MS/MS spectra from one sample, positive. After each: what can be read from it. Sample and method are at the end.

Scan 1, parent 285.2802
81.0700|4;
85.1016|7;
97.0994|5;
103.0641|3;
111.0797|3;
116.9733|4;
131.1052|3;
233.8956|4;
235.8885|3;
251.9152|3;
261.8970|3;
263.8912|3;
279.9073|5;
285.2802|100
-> Fragments with one fitting formula: 85.1016 C6H13+, 81.0700 C6H9+. It comes off at 660 s.

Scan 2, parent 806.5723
124.9992|5 = C2H6O4P+;
146.9816|6;
164.0230|3;
184.0742|100 = C5H15NO4P+;
185.0781|7;
266.9986|4;
284.0014|5;
605.5523|5 = C39H73O4+;
625.5300|4;
641.5189|3;
749.5294|4;
802.6689|5;
803.7150|4;
806.5673|34 = precursor
-> Probably PC 38:6, C46H80NO8P, as [M+H]+. It comes off at 651 s.

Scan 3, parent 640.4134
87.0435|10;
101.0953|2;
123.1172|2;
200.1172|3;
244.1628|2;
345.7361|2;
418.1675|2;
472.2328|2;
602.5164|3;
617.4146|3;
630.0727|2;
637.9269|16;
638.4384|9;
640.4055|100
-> Fragments with one fitting formula: 123.1172 C9H15+, 87.0435 C4H7O2+. It comes off at 669 s.

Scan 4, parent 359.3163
83.0881|7;
95.0839|11;
115.9623|6;
153.9397|8;
194.1971|7;
203.8888|8;
265.2570|14;
267.2701|100 = C18H35O+ (loss of C3H8O3);
268.2681|8;
303.2925|6;
316.2288|14;
341.3063|74 = C21H41O3+ (loss of H2O);
342.2651|7;
353.8395|7
-> Tentatively the lipid MG 18:0 (C21H42O4, [M+H]+). It comes off at 622 s.

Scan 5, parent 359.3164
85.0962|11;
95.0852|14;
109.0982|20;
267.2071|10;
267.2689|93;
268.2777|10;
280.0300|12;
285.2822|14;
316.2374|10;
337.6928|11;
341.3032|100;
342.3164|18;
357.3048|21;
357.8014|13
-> Composition C21H43O4+; not identified further. It comes off at 620 s.

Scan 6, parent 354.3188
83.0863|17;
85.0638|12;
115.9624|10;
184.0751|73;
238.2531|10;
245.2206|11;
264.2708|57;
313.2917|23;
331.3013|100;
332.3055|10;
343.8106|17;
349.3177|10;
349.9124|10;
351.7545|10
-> Fragments with one fitting formula: 83.0863 C6H11+. It comes off at 633 s.

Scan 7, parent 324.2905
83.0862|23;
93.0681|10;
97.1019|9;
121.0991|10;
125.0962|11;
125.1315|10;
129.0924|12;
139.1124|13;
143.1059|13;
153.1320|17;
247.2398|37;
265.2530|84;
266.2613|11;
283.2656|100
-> Composition C20H38NO2+; not identified further. This scan alone may not settle the call. It comes off at 615 s.

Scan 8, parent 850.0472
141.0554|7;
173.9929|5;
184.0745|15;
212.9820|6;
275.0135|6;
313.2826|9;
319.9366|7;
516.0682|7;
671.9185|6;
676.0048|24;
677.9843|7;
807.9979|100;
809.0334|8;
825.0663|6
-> Losses from the precursor: C3H6 to 807.9979. Fragments with one fitting formula: 141.0554 C7H9O3+. It comes off at 631 s.

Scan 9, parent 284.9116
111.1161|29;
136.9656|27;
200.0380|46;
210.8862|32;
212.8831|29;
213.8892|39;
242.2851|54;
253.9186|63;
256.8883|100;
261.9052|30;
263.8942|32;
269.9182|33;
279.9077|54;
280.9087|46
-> Likely inorganic or metal-containing ion. It comes off at 673 s.

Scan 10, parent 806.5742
125.0004|3;
146.9811|7;
184.0735|100 = C5H15NO4P+;
185.0804|4 = C9H13O4+;
266.9955|4;
283.9999|5;
323.8493|3;
398.2713|3;
486.2325|4;
625.5196|4;
627.5356|3;
749.5055|3;
804.6309|3;
806.5728|30 = precursor
-> Best ion formula, uncertain: C46H81NO8P+. Likely class: Glycerophospholipids. It comes off at 650 s.

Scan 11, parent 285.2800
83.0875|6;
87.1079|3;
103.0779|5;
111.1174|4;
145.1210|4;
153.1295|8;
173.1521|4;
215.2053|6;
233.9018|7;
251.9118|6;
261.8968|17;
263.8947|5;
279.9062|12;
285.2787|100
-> Composition C18H37O2+; not identified further. This scan alone may not settle the call. It comes off at 657 s.

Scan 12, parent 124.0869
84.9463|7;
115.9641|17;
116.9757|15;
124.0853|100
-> Likely inorganic or metal-containing ion. It comes off at 665 s.

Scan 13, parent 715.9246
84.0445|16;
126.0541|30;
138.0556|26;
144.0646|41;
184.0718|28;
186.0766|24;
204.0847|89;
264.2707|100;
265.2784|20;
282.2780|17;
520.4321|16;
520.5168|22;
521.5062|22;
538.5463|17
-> Fragments with one fitting formula: 138.0556 C7H8NO2+, 84.0445 C4H6NO+. It comes off at 635 s.

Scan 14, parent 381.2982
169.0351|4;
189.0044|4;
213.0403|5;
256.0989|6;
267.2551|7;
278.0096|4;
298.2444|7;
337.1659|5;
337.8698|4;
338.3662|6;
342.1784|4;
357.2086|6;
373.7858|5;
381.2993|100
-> Composition C21H42NaO4+; not identified further. Another ion of the same compound would help confirm this. It comes off at 621 s.

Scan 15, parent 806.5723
125.0001|6 = C2H6O4P+;
146.9844|3;
184.0741|100 = C5H15NO4P+;
185.0750|4;
283.9966|4;
466.2419|2;
625.5200|3;
749.5091|2;
787.4865|2;
806.5646|29 = precursor
-> Likely formula C46H80NO8P ([M+H]+, ion C46H81NO8P+). Likely class: Glycerophospholipids. This scan alone may not settle the call. It comes off at 657 s.

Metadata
Organism or sample type: Mus musculus
Instrument: maXis
Sample metadata: material: small intestine; treatment: saline, Streptococcus
Title: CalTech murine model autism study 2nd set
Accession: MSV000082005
